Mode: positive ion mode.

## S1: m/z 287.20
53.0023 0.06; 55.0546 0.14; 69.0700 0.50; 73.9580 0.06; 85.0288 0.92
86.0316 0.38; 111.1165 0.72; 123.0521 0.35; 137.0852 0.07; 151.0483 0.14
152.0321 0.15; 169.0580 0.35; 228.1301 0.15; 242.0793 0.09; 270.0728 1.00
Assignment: Fragments with one fitting formula: 111.1165 C8H15+, 85.0288 C4H5O2+, 69.0700 C5H9+, 55.0546 C4H7+. Observed at 314 s.

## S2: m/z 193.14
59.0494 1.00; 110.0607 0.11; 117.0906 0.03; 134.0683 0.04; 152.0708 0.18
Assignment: No confident match or formula. Observed at 308 s.

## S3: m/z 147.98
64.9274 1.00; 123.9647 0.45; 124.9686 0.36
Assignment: Likely inorganic or metal-containing ion. Confidence 0.80. Observed at 308 s.

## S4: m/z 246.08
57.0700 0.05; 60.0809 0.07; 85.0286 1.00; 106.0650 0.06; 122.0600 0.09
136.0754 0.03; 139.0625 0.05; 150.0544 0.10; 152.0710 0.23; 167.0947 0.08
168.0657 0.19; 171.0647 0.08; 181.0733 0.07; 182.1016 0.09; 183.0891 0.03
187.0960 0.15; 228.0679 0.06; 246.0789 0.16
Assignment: Fragments with one fitting formula: 168.0657 C8H10NO3+, 152.0710 C8H10NO2+, 122.0600 C7H8NO+, 106.0650 C7H8N+, 85.0286 C4H5O2+, 60.0809 C3H10N+, 57.0700 C4H9+. Observed at 313 s.

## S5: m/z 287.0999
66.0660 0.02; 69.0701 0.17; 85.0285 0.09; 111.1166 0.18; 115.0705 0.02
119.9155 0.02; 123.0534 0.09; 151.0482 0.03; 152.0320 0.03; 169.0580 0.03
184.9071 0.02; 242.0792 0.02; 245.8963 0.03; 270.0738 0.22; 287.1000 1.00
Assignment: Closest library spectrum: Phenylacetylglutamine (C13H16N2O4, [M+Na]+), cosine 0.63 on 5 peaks; too weak to name it. Fragments with one fitting formula: 85.0285 C4H5O2+, 69.0701 C5H9+. Observed at 309 s.

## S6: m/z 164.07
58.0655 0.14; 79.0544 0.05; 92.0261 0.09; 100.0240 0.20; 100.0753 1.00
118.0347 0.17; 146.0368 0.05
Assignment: Fragments with one fitting formula: 100.0753 C5H10NO+, 79.0544 C6H7+, 58.0655 C3H8N+. Observed at 308 s.

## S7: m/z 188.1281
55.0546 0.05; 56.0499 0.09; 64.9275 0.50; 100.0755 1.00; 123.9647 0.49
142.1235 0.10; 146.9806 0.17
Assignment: Fragments with one fitting formula: 100.0755 C5H10NO+, 56.0499 C3H6N+. Observed at 313 s.

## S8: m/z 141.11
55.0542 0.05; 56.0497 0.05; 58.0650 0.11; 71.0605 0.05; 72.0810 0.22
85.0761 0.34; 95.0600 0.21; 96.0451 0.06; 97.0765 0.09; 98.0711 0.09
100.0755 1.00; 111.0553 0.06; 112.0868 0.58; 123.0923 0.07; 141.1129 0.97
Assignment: Fragments with one fitting formula: 72.0810 C4H10N+, 58.0650 C3H8N+. Observed at 312 s.

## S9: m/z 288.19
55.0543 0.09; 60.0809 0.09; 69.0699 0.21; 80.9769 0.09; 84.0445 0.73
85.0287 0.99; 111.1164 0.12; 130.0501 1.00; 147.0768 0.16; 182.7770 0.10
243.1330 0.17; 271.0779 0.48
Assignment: Fragments with one fitting formula: 111.1164 C8H15+, 85.0287 C4H5O2+, 84.0445 C4H6NO+, 69.0699 C5H9+, 60.0809 C3H10N+, 55.0543 C4H7+. Observed at 313 s.

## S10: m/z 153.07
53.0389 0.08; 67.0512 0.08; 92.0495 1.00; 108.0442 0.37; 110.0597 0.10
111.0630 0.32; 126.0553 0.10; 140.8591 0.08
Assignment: No confident match or formula. Observed at 313 s.

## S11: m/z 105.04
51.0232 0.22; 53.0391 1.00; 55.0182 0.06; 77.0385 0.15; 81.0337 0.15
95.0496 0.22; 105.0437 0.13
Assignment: Not annotated. Observed at 307 s.

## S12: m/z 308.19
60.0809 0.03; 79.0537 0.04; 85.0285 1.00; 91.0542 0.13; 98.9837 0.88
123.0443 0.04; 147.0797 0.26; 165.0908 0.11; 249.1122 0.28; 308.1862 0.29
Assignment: Fragments with one fitting formula: 91.0542 C7H7+, 85.0285 C4H5O2+. Observed at 310 s.

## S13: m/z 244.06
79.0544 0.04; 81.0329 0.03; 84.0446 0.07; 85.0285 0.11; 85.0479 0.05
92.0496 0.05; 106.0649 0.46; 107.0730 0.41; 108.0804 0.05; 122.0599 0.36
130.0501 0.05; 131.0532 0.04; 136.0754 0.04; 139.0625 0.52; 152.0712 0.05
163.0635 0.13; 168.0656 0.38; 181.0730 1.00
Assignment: Fragments with one fitting formula: 168.0656 C8H10NO3+, 130.0501 C5H8NO3+, 122.0599 C7H8NO+, 106.0649 C7H8N+, 92.0496 C6H6N+, 85.0285 C4H5O2+, 84.0446 C4H6NO+. Observed at 313 s.

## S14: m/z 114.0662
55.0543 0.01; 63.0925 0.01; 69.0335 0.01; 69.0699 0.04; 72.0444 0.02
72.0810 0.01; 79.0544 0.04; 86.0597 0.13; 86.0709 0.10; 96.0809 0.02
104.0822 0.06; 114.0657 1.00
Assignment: Fragments with one fitting formula: 86.0709 C3H8N3+, 86.0597 C4H8NO+, 72.0444 C3H6NO+, 69.0699 C5H9+, 69.0335 C4H5O+, 55.0543 C4H7+. Observed at 315 s.

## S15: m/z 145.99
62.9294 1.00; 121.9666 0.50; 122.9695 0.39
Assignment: Likely inorganic or metal-containing ion. Confidence 0.80. Observed at 310 s.

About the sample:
Organism or sample type: Homo sapiens
Mass spectrometer: Q Exactive
Clinical group: resistant hypertension patients
Method: pHILIC, Q Exactive, positive mode MS/MS
Material: urine
Extract: chloroform/methanol/water (1:3:1)
Smoking: NonSmoker
Data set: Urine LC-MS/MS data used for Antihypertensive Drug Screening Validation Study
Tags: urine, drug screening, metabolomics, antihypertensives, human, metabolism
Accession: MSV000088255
